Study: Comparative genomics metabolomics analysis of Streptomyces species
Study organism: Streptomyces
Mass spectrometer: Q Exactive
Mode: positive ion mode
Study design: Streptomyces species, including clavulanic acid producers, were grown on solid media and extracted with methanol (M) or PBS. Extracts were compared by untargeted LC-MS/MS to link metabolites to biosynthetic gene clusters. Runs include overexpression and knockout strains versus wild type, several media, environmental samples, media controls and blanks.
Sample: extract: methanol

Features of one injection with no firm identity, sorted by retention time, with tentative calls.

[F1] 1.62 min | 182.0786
84.960 15
96.056 11
97.051 9
110.046 14
110.060 10
117.991 11
122.054 17
123.054 30
136.001 14
138.055 11
139.073 398 C6H12NaO2+ (loss of HNCO)
140.057 9
140.101 15
158.972 13
159.005 9
164.075 57
165.076 175
176.982 21
182.078 999 C7H13NNaO3+ precursor
Ion C7H13NNaO3+, likely [M+Na]+ of C7H13NO3; structure open. This ion alone may not settle the call.

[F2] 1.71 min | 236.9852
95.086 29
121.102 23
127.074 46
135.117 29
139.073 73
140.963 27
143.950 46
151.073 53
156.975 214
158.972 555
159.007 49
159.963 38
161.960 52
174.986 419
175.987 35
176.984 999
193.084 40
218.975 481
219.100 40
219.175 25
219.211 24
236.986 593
Likely inorganic or metal-containing ion.

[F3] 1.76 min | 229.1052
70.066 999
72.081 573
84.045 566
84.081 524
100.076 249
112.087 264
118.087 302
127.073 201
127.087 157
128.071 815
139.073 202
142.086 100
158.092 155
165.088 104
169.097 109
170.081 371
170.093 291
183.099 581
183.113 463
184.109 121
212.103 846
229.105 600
Low-mass fragments fit 170.093 C7H12N3O2+, 169.097 C8H13N2O2+, 158.092 C6H12N3O2+, 127.087 C6H11N2O+, 118.087 C5H12NO2+, 112.087 C5H10N3+, 100.076 C5H10NO+, 84.081 C5H10N+, 84.045 C4H6NO+, 72.081 C4H10N+, 70.066 C4H8N+.

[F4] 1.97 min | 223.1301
85.051 14
97.029 42
97.065 69
108.081 25
122.097 16
127.073 134
135.067 12
139.073 620
151.073 15
167.104 32 C6H11N6+ (loss of C3H4O)
177.088 36 C7H9N6+ (loss of C2H6O)
205.082 43
205.122 16
223.130 999 C9H15N6O+ precursor
Ion C9H15N6O+, likely [M+H]+ of C9H14N6O; structure open.

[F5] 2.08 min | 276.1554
72.045 78 C3H6NO+
84.045 55 C4H6NO+
86.061 53 C4H8NO+
96.045 74 C5H6NO+
98.061 55 C5H8NO+
114.055 43 C5H8NO2+
126.055 150 C6H8NO2+
138.055 638 C7H8NO2+
140.071 285 C7H10NO2+
141.012 56
144.066 150 C6H10NO3+
145.097 80 C6H13N2O2+
146.081 999 C6H12NO3+
158.082 81 C7H12NO3+
163.108 50 C6H15N2O3+
168.066 121 C8H10NO3+
186.077 63 C8H12NO4+ (loss of C3H10N2O)
200.085 211
231.133 80
241.118 161 C11H17N2O4+ (loss of H2O + NH3)
259.129 162 C11H19N2O5+ (loss of NH3)
276.157 58 C11H22N3O5+ precursor
Tentative composition C11H22N3O5+.

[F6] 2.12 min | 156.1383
72.081 27
86.024 30
98.097 74 C6H12N+ (loss of C3H6O)
99.081 273 C6H11O+ (loss of C3H7N)
100.076 40 C5H10NO+ (loss of C4H8)
107.086 87 C8H11+ (loss of CH7NO)
110.060 59
114.055 30
124.112 999 C8H14N+ (loss of CH4O)
128.071 296
138.055 72
156.138 613 C9H18NO+ precursor
Ion C9H18NO+, likely [M+H]+ of C9H17NO; structure open.

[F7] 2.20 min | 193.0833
79.055 12
81.070 15
91.055 13
95.049 12
97.029 32
105.070 24
109.040 13
109.051 37 C4H5N4+ (loss of C3H4N2O)
109.101 13
119.086 26
123.067 19 C5H7N4+ (loss of C2H2N2O)
126.066 32 C5H8N3O+ (loss of C2HN3)
133.034 14
133.051 23 C6H5N4+ (loss of CH4N2O)
133.101 21
147.117 24
151.062 249 C6H7N4O+ (loss of CH2N2)
165.088 353 C6H9N6+ (loss of CO)
165.127 14
175.086 31
176.057 22 C7H6N5O+ (loss of NH3)
193.083 999 C7H9N6O+ precursor
Tentative composition C7H9N6O+.
Structure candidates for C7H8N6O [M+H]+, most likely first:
  2,4-diamino-6-methyl-8H-pteridin-7-one, Cc1nc2c(N)nc(N)nc2[nH]c1=O, p=0.38
  something else, p=0.62

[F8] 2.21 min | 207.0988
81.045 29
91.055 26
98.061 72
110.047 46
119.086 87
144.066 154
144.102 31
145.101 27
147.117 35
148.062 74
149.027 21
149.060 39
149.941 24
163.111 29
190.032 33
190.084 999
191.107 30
Composition C8H11N6O+; not identified further. This scan alone may not settle the call. Much of the strong signal is not assigned to this ion.

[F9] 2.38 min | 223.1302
93.070 21
97.065 853 C6H9O+
107.086 31
127.073 346 C5H12NaO2+ (loss of C6H8O)
135.066 40
137.046 19
138.066 57
139.073 139 C6H12NaO2+ (loss of C5H8O)
149.096 26
162.078 17
163.061 137
177.088 78 C9H14NaO2+ (loss of C2H6O)
179.104 63
191.104 20
193.083 19
205.083 574
205.120 37 C11H18NaO2+ (loss of H2O)
223.130 999 C11H20NaO3+ precursor
Tentative composition C11H20NaO3+. The call may need more than this one scan.

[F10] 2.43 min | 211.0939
70.066 999 C4H8N+
72.045 41 C3H6NO+
85.029 63
86.036 65
86.097 981
98.061 391
110.047 262
114.092 123
127.073 643
128.057 63
134.060 41
138.128 202
139.073 60
151.073 469
152.070 139 C6H8N4O+•
154.073 61 C5H8N5O+ (loss of C2H3NO)
155.154 107
165.088 668 C6H9N6+ (loss of CH2O2)
179.068 311 C6H7N6O+ (loss of CH4O)
183.149 308
193.084 187 C7H9N6O+ (loss of H2O)
211.097 292 C7H11N6O2+ precursor
Tentative composition C7H11N6O2+.

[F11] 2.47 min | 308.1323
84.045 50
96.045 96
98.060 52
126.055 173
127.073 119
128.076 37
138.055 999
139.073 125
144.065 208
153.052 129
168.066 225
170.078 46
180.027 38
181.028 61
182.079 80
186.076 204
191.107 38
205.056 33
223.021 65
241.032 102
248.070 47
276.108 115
Precursor loses CH4O to 276.108. Low-mass fragments fit 168.066 C8H10NO3+, 144.065 C6H10NO3+, 138.055 C7H8NO2+, 126.055 C6H8NO2+, 98.060 C5H8NO+, 96.045 C5H6NO+.

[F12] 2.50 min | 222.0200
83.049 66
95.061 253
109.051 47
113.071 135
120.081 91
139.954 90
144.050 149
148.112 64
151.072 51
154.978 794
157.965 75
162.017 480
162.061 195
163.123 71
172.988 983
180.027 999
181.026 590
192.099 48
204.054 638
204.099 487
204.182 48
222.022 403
No confident match or formula.

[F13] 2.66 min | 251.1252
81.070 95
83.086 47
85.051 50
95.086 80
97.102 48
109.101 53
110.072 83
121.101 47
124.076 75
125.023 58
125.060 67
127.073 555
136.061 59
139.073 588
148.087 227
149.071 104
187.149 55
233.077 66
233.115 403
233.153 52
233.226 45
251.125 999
Precursor loses H2O to 233.115. Formula candidates: C10H15N6O2+ 0.80; C12H20NaO4+ 0.16. If right, neutral C10H14N6O2, [M+H]+. If C10H15N6O2+: assigned ions: 233.115 C10H13N6O+, 149.071 C8H9N2O+, 148.087 C8H10N3+, 124.076 C7H10NO+, 110.072 C5H8N3+, 83.086 C6H11+, 81.070 C6H9+.

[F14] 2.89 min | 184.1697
83.050 90 C5H7O+
83.086 186 C6H11+
85.102 22
86.061 22
86.097 112 C5H12N+ (loss of C6H10O)
109.102 53 C8H13+ (loss of C3H9NO)
111.081 261 C7H11O+ (loss of C4H11N)
124.039 25
127.112 59 C8H15O+ (loss of C3H7N)
128.107 999 C7H14NO+ (loss of C4H8)
138.091 104
142.122 38
142.159 53 C9H20N+ (loss of C2H2O)
167.144 38
184.170 312 C11H22NO+ precursor
Ion C11H22NO+, likely [M+H]+ of C11H21NO; structure open.

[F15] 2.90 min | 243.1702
82.066 21
83.050 178 C5H7O+
127.072 25
138.091 268 C8H12NO+
184.097 999 C9H14NO3+ (loss of C3H9N)
243.170 69 C12H23N2O3+ precursor
Ion C12H23N2O3+, likely [M+H]+ of C12H22N2O3; structure open.

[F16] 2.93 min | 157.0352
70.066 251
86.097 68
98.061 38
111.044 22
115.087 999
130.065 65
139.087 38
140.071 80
Not annotated.

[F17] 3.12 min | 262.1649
71.050 38 C4H7O+
97.029 134 C5H5O2+
115.039 184 C5H7O3+
174.113 104 C8H16NO3+ (loss of C4H8O2)
203.092 132 C9H15O5+ (loss of C3H9N)
262.165 999 C12H24NO5+ precursor
Ion C12H24NO5+, likely [M+H]+ of C12H23NO5; structure open.

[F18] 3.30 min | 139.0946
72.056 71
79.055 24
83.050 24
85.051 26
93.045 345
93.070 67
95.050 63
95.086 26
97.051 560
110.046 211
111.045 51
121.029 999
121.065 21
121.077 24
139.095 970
Tentative composition C8H12NO+. What was isolated is the M+1 isotope of that ion.

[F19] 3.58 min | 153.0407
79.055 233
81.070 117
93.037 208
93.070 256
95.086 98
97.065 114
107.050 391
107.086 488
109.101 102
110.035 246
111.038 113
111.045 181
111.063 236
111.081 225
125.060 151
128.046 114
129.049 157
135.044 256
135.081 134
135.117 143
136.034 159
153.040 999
Tentative composition C5H5N4O2+.

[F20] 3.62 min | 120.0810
79.022 407
91.055 37 C7H7+ (loss of CH3N)
92.050 60 C6H6N+ (loss of C2H4)
93.070 93 C7H9+ (loss of HCN)
95.050 17
96.996 20
97.008 21
102.092 13
103.055 326 C8H7+ (loss of NH3)
120.081 999 C8H10N+ precursor
Composition C8H10N+; not identified further.

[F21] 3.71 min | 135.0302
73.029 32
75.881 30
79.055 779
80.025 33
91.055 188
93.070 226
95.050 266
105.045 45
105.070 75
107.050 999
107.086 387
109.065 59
Tentative composition C5H3N4O+. This ion alone may not settle the call. Much of the strong signal is not assigned to this ion.

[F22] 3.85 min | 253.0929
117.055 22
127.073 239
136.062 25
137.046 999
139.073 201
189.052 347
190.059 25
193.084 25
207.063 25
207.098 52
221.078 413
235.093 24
Ion C10H13N4O4+, likely [M+H]+ of C10H12N4O4; structure open.
